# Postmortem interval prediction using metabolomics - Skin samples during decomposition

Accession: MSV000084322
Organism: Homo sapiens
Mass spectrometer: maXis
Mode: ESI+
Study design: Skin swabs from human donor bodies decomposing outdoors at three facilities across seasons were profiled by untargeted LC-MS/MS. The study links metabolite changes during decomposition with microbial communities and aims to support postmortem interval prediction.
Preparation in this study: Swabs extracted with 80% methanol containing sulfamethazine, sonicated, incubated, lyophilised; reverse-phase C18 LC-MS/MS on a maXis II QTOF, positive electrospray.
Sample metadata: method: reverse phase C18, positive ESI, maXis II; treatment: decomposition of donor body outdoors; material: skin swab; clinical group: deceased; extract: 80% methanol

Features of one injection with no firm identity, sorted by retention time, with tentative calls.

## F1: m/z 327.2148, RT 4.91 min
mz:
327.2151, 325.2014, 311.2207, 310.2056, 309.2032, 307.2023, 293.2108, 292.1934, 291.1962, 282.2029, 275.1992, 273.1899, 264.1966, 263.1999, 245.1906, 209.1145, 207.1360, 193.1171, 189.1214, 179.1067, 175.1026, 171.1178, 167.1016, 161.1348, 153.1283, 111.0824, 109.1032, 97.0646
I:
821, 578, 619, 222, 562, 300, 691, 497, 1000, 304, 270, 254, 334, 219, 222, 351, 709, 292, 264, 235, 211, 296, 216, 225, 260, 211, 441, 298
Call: Best ion formula, uncertain: C18H31O5+.

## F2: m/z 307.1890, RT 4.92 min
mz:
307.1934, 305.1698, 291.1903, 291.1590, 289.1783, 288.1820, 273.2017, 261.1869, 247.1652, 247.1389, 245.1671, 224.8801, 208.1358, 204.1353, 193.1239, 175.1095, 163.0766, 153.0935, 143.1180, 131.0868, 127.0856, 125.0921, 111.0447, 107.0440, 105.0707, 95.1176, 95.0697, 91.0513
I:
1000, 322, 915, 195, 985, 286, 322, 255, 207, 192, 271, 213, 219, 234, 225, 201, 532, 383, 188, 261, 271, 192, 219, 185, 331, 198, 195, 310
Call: Best ion formula, uncertain: C18H27O4+. Much of the strong signal is not assigned to this ion.

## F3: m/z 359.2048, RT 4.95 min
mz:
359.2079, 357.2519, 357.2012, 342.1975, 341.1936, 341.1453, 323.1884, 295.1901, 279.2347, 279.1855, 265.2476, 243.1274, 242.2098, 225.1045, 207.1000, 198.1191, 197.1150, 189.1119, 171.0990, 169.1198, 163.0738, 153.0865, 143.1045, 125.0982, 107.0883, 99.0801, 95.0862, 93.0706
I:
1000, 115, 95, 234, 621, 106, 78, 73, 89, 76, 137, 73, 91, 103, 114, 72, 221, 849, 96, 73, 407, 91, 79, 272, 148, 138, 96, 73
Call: Mass differences fit H2O to 341.1936. Small ions: 95.0862 C7H11+, 93.0706 C7H9+.

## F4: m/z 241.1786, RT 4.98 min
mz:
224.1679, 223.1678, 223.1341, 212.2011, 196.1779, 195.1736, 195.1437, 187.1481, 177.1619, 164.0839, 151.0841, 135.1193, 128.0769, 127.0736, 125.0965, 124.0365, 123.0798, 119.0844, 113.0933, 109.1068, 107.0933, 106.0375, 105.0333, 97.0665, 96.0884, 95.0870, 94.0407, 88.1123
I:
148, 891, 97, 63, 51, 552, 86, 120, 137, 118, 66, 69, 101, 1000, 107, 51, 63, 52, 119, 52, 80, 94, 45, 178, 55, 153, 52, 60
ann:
-, C14H23O2+ (H2O lost), -, -, -, C13H23O+ (CH2O2 lost), -, C14H19+ (3 H2O lost), -, -, -, -, -, -, C8H13O+, -, C8H11O+, C9H11+, -, -, -, -, C7H5O+, C6H9O+, -, C7H11+, -, -
Call: Ion formula C14H25O3+; adduct and structure open. A better scan would help confirm this. Estimated probability 0.90.

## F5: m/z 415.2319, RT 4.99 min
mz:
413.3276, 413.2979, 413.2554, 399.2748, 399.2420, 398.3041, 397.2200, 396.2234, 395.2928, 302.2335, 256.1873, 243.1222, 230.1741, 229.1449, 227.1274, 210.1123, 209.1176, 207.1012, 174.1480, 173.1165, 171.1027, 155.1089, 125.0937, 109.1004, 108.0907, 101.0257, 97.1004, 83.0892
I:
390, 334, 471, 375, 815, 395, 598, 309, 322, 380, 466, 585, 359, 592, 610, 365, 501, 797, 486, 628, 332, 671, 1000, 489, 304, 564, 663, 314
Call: Mass differences fit H2O to 397.2200. Small ions: 97.1004 C7H13+. Tentative formulas, best first: C22H31N4O4+ 0.35.

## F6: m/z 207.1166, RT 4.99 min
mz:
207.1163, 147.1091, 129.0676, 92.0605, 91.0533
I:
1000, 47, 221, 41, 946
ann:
C16H15+ precursor, -, -, -, C7H7+
Call: Ion formula C16H15+; adduct and structure open. A better scan would help confirm this. Estimated probability 0.97.

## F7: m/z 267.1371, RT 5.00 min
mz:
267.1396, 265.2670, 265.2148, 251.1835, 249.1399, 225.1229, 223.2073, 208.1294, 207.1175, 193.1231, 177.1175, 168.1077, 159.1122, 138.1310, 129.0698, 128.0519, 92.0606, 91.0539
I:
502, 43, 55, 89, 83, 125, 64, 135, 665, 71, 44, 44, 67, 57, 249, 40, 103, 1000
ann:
C18H19O2+ precursor, -, -, -, -, -, -, -, C16H15+ (C2H4O2 lost), -, -, -, -, -, C10H9+, -, -, C7H7+
Call: C18H19O2+; most likely C18H18O2 as [M+H]+. No structure assigned. Estimated probability 0.74.

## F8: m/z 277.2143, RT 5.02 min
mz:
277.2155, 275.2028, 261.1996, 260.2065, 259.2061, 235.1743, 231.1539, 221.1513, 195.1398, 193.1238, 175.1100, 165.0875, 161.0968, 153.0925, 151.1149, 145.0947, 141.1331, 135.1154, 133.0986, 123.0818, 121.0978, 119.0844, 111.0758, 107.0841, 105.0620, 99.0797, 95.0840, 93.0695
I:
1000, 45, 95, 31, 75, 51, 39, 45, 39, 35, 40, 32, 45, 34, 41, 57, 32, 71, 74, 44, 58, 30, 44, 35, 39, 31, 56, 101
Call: Best ion formula, uncertain: C18H29O2+.

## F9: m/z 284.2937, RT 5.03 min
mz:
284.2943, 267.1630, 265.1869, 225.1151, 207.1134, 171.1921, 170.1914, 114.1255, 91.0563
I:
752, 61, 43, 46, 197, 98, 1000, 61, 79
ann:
C18H38NO+ precursor, -, -, -, -, -, C11H24N+, -, -
Call: Best ion formula, uncertain: C18H38NO+. Estimated probability 0.78.

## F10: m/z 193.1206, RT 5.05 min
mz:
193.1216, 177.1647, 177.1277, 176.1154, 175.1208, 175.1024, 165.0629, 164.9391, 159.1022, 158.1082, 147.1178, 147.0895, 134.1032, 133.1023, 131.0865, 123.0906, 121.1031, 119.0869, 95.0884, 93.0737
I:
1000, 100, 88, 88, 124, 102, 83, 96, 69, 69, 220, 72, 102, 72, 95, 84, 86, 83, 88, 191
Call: Best ion formula, uncertain: C12H17O2+. A better scan would help confirm this.

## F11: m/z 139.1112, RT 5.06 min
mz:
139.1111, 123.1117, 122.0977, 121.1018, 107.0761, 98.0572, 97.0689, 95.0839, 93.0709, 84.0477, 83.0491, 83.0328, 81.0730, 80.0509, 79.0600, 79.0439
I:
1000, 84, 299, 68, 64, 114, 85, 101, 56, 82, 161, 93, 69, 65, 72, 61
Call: C9H15O+; most likely C9H14O as [M+H]+. No structure assigned.

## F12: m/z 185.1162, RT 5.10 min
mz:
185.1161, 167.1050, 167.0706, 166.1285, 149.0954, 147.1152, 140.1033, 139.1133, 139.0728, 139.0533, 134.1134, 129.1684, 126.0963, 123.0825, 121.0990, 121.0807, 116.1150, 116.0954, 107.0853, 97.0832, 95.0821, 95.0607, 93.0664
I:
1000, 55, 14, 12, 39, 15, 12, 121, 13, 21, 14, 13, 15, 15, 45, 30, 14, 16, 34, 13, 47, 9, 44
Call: Ion formula C10H17O3+; adduct and structure open.

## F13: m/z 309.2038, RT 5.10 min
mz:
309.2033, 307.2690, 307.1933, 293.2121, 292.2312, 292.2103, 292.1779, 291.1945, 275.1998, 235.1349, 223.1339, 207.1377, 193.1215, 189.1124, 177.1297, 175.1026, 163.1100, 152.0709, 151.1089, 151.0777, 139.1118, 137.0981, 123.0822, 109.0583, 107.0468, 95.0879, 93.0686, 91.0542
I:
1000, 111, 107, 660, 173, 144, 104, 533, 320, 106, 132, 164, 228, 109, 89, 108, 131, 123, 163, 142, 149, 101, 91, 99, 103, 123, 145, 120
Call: Best ion formula, uncertain: C18H29O4+. A better scan would help confirm this.

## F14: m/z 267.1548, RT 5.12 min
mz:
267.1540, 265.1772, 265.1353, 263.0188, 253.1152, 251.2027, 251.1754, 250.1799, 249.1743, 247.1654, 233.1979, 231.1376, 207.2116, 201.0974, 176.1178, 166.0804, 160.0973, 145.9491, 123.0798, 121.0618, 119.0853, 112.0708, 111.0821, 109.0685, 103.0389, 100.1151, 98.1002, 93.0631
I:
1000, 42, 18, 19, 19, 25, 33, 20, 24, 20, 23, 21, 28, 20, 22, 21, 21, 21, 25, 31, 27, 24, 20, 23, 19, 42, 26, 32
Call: Best ion formula, uncertain: C13H24NaO4+. Another ion of the same compound would help confirm this.

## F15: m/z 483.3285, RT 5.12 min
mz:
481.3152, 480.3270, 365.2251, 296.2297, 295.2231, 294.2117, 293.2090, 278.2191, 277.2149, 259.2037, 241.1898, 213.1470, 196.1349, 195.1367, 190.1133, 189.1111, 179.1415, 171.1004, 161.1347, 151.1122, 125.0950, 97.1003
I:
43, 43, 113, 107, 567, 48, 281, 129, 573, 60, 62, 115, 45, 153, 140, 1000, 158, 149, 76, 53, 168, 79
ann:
-, -, -, -, -, -, C18H29O3+, -, C18H29O2+, C18H27O+, -, C12H21O3+, -, C12H19O2+, -, C9H17O4+, C12H19O+, C9H15O3+, -, C10H15O+, C8H13O+, C7H13+
Call: Best ion formula, uncertain: C27H47O7+. The call may need more than this one scan. Estimated probability 0.66.
